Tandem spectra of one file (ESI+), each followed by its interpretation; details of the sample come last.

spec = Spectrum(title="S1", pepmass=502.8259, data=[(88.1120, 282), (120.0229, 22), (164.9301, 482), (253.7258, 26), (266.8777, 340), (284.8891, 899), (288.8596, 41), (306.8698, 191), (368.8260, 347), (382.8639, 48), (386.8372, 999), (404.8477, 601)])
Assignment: Reads as inorganic or metal-containing ion. Estimated probability 0.80.

spec = Spectrum(title="S2", pepmass=644.4965, z="1+", data=[(59.0495, 142, "C3H7O+"), (89.0598, 886, "C4H9O2+"), (133.0860, 999, "C6H13O3+"), (177.1124, 164, "C8H17O4+"), (278.2834, 128, "C19H36N+"), (376.4413, 91), (459.2791, 99, "C20H43O11+")])
Assignment: Ion C32H70NO11+, likely [M+NH4]+ of C32H66O11; structure open. Estimated probability 0.87.
Ranked candidates for C32H66O11 [M+NH4]+: 0.37 CCCCCCCCCCCCOCCOCCOCCOCCOCCOCCOCCOCCOCCOCCO; 0.06 CC(C)CC(C)CC(CC(C)C)OCCOCCOCCOCCOCCOCCOCCOCCOCCOCCO; 0.04 CCCCCCCCCCC(C)OCCOCCOCCOCCOCCOCCOCCOCCOCCOCCO (in silico); 0.53 not listed

spec = Spectrum(title="S3", pepmass=644.4963, z="1+", data=[(87.9091, 137), (89.0599, 999, "C4H9O2+"), (133.0857, 955, "C6H13O3+"), (177.1128, 257, "C8H17O4+"), (210.8751, 118), (459.2812, 473, "C20H43O11+"), (544.1393, 146)])
Assignment: Ion C32H70NO11+, likely [M+NH4]+ of C32H66O11; structure open. Estimated probability 0.88.
Ranked candidates for C32H66O11 [M+NH4]+: 0.37 CCCCCCCCCCCCOCCOCCOCCOCCOCCOCCOCCOCCOCCOCCO; 0.06 CC(C)CC(C)CC(CC(C)C)OCCOCCOCCOCCOCCOCCOCCOCCOCCOCCO; 0.04 CCCCCCCCCCC(C)OCCOCCOCCOCCOCCOCCOCCOCCOCCOCCO (in silico); 0.53 not listed

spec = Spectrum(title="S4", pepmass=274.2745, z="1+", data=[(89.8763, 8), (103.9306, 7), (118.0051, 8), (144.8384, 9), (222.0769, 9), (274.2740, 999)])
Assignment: Tentative composition C16H36NO2+.

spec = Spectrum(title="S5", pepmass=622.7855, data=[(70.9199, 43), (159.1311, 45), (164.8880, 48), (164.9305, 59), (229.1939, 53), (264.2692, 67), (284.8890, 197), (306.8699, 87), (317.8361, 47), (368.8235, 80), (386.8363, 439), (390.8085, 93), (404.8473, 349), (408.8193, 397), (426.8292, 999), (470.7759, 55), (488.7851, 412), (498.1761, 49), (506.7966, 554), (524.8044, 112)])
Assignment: Reads as inorganic or metal-containing ion. Estimated probability 0.80.

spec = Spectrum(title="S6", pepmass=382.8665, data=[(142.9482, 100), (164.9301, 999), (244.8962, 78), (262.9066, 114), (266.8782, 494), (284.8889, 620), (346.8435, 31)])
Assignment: Reads as inorganic or metal-containing ion. Estimated probability 0.80.

spec = Spectrum(title="S7", pepmass=630.6199, z="1+", data=[(89.0056, 73), (143.0165, 226), (161.0267, 30), (193.1592, 22), (250.2527, 103, "C17H32N+"), (262.2528, 999, "C18H32N+"), (264.2688, 117, "C18H34N+"), (280.2640, 161, "C18H34NO+"), (368.3868, 34), (413.3049, 23), (540.4034, 21), (630.6194, 72, "precursor")])
Assignment: Tentatively the lipid Cer 42:2;O2 (C42H81NO3, [M+H-H2O]+). Estimated probability 0.67.

spec = Spectrum(title="S8", pepmass=828.6491, data=[(109.0261, 72), (184.0735, 518, "C5H15NO4P+"), (246.0241, 71), (404.7032, 83), (483.9763, 75), (687.6284, 999, "C45H83O4+"), (713.8862, 86), (802.0679, 78)])
Assignment: Tentative composition C47H91NO8P+. Estimated probability 0.81.

spec = Spectrum(title="S9", pepmass=647.4604, data=[(73.0589, 5), (144.8472, 7), (147.9895, 7), (331.7798, 8), (347.1797, 31, "C27H23+"), (385.2281, 8), (441.2916, 74), (541.0734, 8), (563.1335, 8), (591.3926, 10), (647.4590, 999, "precursor")])
Assignment: Tentatively Irgafos 168, CC(C)(C)c1ccc(OP(Oc2ccc(C(C)(C)C)cc2C(C)(C)C)Oc2ccc(C(C)(C)C)cc2C(C)(C)C)c(C(C)(C)C)c1 (C42H63O3P, [M+H]+). This scan alone may not settle the call. Estimated probability 0.67.
Ranked candidates for C42H63O3P [M+H]+: 0.67 Irgafos 168, CC(C)(C)c1ccc(OP(Oc2ccc(C(C)(C)C)cc2C(C)(C)C)Oc2ccc(C(C)(C)C)cc2C(C)(C)C)c(C(C)(C)C)c1; 0.33 not listed

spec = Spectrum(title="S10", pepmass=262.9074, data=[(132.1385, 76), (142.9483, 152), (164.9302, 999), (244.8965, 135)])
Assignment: Reads as inorganic or metal-containing ion. Estimated probability 0.80.

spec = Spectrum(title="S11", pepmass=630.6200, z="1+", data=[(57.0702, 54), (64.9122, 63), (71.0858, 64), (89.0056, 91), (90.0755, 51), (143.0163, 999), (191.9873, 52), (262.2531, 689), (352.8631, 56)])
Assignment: The ion is C42H80NO2+. This scan alone may not settle the call. Some main peaks are unassigned, so the spectrum may be mixed.

spec = Spectrum(title="S12", pepmass=663.4548, z="1+", data=[(52.0177, 23), (86.0453, 27), (317.2040, 33), (439.2029, 175, "C26H32O4P+"), (443.7221, 34), (444.8930, 32), (495.2665, 999, "C30H40O4P+"), (551.3289, 929, "C34H48O4P+"), (607.3946, 464), (663.4515, 52, "precursor")])
Assignment: Likely Tris(2,4-di-tert-butylphenyl)phosphate, CC(C)(C)c1ccc(OP(=O)(Oc2ccc(C(C)(C)C)cc2C(C)(C)C)Oc2ccc(C(C)(C)C)cc2C(C)(C)C)c(C(C)(C)C)c1 (C42H63O4P, [M+H]+). Estimated probability 0.80.
Ranked candidates for C42H63O4P [M+H]+: 0.80 Tris(2,4-di-tert-butylphenyl)phosphate, CC(C)(C)c1ccc(OP(=O)(Oc2ccc(C(C)(C)C)cc2C(C)(C)C)Oc2ccc(C(C)(C)C)cc2C(C)(C)C)c(C(C)(C)C)c1; 0.04 tris(3,5-ditert-butylphenyl) phosphate, CC(C)(C)c1cc(OP(=O)(Oc2cc(C(C)(C)C)cc(C(C)(C)C)c2)Oc2cc(C(C)(C)C)cc(C(C)(C)C)c2)cc(C(C)(C)C)c1; 0.16 not listed

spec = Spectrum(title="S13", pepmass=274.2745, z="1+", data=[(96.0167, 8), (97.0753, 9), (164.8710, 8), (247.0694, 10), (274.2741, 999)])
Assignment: The ion is C16H36NO2+.

spec = Spectrum(title="S14", pepmass=838.7150, z="1+", data=[(111.1051, 92), (162.0527, 96), (231.7530, 95), (262.2526, 999, "C18H32N+"), (658.6510, 154, "C44H84NO2+")])
Assignment: Likely the lipid HexCer 44:2;O2 (C50H95NO8, [M+H]+). Estimated probability 0.81.

spec = Spectrum(title="S15", pepmass=556.4426, z="1+", data=[(89.0598, 625, "C4H9O2+"), (133.0858, 999, "C6H13O3+"), (149.1905, 73), (177.1129, 425, "C8H17O4+"), (371.2268, 755, "C16H35O9+"), (428.8071, 82), (454.4231, 84)])
Assignment: [M+NH4]+ of C28H58O9; probably Octaethylene glycol monododecyl ether, CCCCCCCCCCCCOCCOCCOCCOCCOCCOCCOCCOCCO or a near isomer. Estimated probability 0.75.
Ranked candidates for C28H58O9 [M+NH4]+: 0.75 Octaethylene glycol monododecyl ether, CCCCCCCCCCCCOCCOCCOCCOCCOCCOCCOCCOCCO; 0.25 not listed

spec = Spectrum(title="S16", pepmass=556.4434, z="1+", data=[(89.0600, 836, "C4H9O2+"), (129.1472, 70), (133.0858, 999, "C6H13O3+"), (177.1123, 476, "C8H17O4+"), (235.0435, 73), (371.2277, 468, "C16H35O9+")])
Assignment: [M+NH4]+ of C28H58O9; probably Octaethylene glycol monododecyl ether, CCCCCCCCCCCCOCCOCCOCCOCCOCCOCCOCCOCCO or a near isomer. Estimated probability 0.75.
Ranked candidates for C28H58O9 [M+NH4]+: 0.75 Octaethylene glycol monododecyl ether, CCCCCCCCCCCCOCCOCCOCCOCCOCCOCCOCCOCCO; 0.25 not listed

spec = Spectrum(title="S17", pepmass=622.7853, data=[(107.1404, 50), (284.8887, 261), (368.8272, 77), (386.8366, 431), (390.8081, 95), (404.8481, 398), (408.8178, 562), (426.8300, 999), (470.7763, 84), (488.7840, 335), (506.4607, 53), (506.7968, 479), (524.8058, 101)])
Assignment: Reads as inorganic or metal-containing ion. Estimated probability 0.80.

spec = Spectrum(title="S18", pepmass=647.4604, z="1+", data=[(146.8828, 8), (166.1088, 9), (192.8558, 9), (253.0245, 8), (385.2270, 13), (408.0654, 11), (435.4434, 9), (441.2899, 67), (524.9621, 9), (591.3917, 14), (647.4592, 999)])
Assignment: Tentative composition C42H64O3P+.

spec = Spectrum(title="S19", pepmass=279.1595, z="1+", data=[(57.0703, 31), (149.0235, 999, "C8H5O3+"), (167.0340, 26), (180.9035, 32), (205.0861, 21)])
Assignment: Tentatively MEHP, CCCCC(CC)COC(=O)c1ccccc1C(=O)O (C16H22O4, [M+H]+). Class: Benzene and substituted derivatives. Estimated probability 0.65.
Ranked candidates for C16H22O4 [M+H]+: 0.65 MEHP, CCCCC(CC)COC(=O)c1ccccc1C(=O)O; 0.04 Octyl hydrogen phthalate, CCCCCCCCOC(=O)c1ccccc1C(=O)O; 0.31 not listed

spec = Spectrum(title="S20", pepmass=663.4552, z="1+", data=[(55.9847, 23), (70.0620, 29), (97.9407, 31), (155.1524, 27), (200.9989, 29), (209.1434, 29), (244.2400, 30), (265.2761, 39), (278.2849, 42), (354.9904, 31), (439.1990, 63), (495.2662, 999, "C30H40O4P+"), (551.3282, 855, "C34H48O4P+"), (607.3918, 442, "C38H56O4P+"), (628.2717, 40), (663.4536, 47, "precursor")])
Assignment: Likely Tris(2,4-di-tert-butylphenyl)phosphate, CC(C)(C)c1ccc(OP(=O)(Oc2ccc(C(C)(C)C)cc2C(C)(C)C)Oc2ccc(C(C)(C)C)cc2C(C)(C)C)c(C(C)(C)C)c1 (C42H63O4P, [M+H]+). Estimated probability 0.79.
Ranked candidates for C42H63O4P [M+H]+: 0.79 Tris(2,4-di-tert-butylphenyl)phosphate, CC(C)(C)c1ccc(OP(=O)(Oc2ccc(C(C)(C)C)cc2C(C)(C)C)Oc2ccc(C(C)(C)C)cc2C(C)(C)C)c(C(C)(C)C)c1; 0.04 tris(3,5-ditert-butylphenyl) phosphate, CC(C)(C)c1cc(OP(=O)(Oc2cc(C(C)(C)C)cc(C(C)(C)C)c2)Oc2cc(C(C)(C)C)cc(C(C)(C)C)c2)cc(C(C)(C)C)c1; 0.17 not listed

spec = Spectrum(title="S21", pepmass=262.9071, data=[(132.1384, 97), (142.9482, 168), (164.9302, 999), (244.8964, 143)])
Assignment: Reads as inorganic or metal-containing ion. Estimated probability 0.80.

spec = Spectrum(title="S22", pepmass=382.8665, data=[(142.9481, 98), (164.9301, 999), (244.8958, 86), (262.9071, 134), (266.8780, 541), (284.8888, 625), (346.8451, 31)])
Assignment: Reads as inorganic or metal-containing ion. Estimated probability 0.80.

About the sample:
Organism or sample type: Homo sapiens
Acquired on: Thermo Q Exactive Orbitrap
Preparation in this study: Monophasic extraction from cell plates with butanol-methanol 1:1; reversed-phase Acquity CSH C18 (100 x 2.1 mm, 1.7 um) LC, Thermo Q Exactive Orbitrap, positive mode.
Genotype: THEM6 knockout 1 (CRISPR)
Strain: 22Rv1
Material: prostate cancer cells
Extract: butanol-methanol 1:1
Sample: condition: 22rv1_T6_KO1
Dataset: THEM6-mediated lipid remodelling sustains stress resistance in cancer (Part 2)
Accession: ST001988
